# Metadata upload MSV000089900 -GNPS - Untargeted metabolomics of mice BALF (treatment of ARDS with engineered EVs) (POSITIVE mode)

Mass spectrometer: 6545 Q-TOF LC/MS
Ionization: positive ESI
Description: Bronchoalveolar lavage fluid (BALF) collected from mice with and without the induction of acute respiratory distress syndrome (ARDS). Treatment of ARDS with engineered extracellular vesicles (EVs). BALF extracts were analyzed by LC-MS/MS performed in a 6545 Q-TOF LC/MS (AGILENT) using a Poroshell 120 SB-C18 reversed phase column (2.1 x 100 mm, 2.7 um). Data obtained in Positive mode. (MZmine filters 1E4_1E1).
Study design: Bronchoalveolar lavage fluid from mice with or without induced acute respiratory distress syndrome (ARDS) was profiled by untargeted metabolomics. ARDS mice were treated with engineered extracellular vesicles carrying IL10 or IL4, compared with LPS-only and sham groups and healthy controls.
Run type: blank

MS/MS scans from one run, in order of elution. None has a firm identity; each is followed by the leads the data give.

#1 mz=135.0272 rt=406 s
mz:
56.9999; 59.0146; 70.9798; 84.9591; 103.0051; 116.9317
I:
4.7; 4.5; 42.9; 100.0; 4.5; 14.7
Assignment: Reads as inorganic or metal-containing ion.

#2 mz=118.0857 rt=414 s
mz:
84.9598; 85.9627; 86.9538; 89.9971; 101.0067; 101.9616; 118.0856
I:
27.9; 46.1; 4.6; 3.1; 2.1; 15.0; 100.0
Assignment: Reads as inorganic or metal-containing ion.

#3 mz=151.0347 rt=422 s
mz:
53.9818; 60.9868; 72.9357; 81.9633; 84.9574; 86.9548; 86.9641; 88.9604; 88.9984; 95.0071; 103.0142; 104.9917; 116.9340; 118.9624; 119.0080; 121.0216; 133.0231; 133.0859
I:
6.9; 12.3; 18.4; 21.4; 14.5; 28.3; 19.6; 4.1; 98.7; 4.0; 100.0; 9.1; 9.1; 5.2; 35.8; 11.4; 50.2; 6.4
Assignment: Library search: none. No formula scored well. Neutral losses: H2O to 133.0231, CH4O to 119.0080.

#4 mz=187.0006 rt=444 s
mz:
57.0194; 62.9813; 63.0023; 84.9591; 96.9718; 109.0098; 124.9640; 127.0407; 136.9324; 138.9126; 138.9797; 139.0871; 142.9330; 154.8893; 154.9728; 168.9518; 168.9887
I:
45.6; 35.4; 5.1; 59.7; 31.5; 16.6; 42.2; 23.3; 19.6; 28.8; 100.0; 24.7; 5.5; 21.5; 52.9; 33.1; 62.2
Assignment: Tentative composition C3H8O7P+. Much of the strong signal is not assigned to this ion.

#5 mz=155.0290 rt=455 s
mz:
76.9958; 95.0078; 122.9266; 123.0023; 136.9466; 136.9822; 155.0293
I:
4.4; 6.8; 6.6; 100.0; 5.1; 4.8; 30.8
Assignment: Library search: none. Formula candidates: C4H12O2PS+ (48% of fragment height). Neutral losses: CH4O to 123.0023.

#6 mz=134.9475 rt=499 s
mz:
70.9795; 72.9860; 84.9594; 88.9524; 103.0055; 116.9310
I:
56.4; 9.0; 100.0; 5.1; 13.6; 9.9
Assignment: Reads as inorganic or metal-containing ion.

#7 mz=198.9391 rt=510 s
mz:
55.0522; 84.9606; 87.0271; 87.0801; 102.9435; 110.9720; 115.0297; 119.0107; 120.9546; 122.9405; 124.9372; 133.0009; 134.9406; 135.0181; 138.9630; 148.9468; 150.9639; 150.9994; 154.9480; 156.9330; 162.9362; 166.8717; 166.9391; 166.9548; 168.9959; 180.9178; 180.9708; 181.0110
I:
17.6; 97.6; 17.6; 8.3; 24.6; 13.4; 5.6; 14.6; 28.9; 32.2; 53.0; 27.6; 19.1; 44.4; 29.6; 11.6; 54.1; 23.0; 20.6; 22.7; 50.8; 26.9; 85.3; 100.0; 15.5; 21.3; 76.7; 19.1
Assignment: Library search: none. No formula scored well. Neutral losses: CO2 to 154.9480, C2H2O3 to 124.9372.

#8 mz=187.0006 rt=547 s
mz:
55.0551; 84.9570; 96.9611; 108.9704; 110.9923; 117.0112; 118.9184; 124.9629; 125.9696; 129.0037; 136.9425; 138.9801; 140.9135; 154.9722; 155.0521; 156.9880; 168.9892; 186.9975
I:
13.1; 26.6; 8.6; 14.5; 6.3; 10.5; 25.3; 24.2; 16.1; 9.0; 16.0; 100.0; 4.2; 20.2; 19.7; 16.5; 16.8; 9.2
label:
-; -; -; CH2O4P+; -; -; -; CH2O5P+; -; -; -; C2H4O5P+; -; C2H4O6P+; -; C2H6O6P+; C3H6O6P+; -
Assignment: Tentative composition C3H8O7P+.

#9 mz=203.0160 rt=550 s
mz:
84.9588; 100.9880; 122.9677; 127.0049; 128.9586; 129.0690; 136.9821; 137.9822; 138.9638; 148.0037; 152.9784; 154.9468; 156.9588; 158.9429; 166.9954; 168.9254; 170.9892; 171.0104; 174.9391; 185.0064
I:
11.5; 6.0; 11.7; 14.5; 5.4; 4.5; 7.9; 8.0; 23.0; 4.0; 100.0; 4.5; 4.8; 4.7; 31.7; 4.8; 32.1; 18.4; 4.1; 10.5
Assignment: Reads as inorganic or metal-containing ion.

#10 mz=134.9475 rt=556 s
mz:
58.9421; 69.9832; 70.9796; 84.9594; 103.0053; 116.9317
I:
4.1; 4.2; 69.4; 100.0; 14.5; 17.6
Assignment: Reads as inorganic or metal-containing ion.

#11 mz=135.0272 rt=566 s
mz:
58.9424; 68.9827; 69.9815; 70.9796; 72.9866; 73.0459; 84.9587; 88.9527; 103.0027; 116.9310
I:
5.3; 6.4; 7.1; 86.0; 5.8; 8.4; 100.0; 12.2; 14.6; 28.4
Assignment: Reads as inorganic or metal-containing ion.

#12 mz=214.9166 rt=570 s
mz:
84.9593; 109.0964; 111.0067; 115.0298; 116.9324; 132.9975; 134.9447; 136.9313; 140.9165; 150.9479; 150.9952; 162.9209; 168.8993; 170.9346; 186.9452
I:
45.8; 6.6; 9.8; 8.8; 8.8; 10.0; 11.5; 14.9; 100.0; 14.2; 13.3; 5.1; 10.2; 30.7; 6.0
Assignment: Reads as inorganic or metal-containing ion. A better scan would help confirm this.

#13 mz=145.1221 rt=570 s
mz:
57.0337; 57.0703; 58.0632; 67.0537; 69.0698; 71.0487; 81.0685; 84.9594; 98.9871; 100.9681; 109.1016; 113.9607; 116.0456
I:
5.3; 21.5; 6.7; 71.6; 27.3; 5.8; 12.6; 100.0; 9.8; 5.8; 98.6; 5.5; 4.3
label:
C3H5O+; C4H9+; -; C5H7+; C5H9+; C4H7O+; C6H9+; -; -; -; C8H13+; -; -
Assignment: Likely formula C8H16O2 ([M+H]+, ion C8H17O2+).

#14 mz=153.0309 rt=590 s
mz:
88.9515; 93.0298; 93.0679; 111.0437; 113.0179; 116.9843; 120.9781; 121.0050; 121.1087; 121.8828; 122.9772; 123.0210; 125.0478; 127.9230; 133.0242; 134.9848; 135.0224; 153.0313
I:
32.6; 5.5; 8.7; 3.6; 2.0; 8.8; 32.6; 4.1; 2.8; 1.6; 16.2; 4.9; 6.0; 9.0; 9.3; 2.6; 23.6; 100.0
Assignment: Reads as inorganic or metal-containing ion.

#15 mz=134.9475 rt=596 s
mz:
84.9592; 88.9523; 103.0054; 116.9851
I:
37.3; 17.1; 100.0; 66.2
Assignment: Reads as inorganic or metal-containing ion.

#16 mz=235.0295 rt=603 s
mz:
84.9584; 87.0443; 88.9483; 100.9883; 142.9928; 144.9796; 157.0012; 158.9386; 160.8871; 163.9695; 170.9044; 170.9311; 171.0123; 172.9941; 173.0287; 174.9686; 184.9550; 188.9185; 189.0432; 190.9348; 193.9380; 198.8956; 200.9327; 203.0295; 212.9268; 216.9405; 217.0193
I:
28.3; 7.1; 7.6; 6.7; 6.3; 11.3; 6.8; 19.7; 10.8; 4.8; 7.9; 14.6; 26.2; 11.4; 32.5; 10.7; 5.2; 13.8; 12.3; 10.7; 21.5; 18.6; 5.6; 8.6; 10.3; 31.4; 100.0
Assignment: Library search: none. No formula scored well. Neutral losses: H2O to 217.0193, CH2O2 + H2O to 171.0123.

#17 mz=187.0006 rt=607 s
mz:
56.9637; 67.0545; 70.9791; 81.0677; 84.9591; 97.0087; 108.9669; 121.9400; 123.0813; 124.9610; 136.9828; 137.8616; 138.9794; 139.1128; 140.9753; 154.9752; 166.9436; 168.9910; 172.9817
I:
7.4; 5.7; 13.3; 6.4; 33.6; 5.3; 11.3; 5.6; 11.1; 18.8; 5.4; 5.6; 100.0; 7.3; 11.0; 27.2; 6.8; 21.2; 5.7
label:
-; -; -; -; -; -; CH2O4P+; -; -; -; -; -; C2H4O5P+; -; -; C2H4O6P+; -; C3H6O6P+; -
Assignment: Tentative composition C3H8O7P+.

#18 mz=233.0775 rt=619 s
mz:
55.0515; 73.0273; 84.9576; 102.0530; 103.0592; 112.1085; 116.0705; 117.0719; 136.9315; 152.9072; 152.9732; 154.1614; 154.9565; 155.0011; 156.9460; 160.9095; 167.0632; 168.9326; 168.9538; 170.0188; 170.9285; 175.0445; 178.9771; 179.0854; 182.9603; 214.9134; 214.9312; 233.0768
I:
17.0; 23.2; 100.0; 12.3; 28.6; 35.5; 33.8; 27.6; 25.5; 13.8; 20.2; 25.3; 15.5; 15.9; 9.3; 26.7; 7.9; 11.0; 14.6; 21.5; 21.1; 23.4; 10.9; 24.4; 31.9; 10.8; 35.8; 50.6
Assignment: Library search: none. No formula scored well.

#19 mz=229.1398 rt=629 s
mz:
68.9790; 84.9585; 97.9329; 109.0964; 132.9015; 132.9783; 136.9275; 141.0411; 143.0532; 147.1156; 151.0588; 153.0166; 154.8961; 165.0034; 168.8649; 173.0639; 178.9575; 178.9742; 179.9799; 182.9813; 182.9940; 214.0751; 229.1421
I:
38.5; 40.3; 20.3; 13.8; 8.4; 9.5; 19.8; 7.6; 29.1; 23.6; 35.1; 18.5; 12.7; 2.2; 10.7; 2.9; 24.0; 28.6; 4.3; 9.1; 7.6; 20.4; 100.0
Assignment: The ion is C10H22NaO4+. Another ion of the same compound would help confirm this. Much of the strong signal is not assigned to this ion.
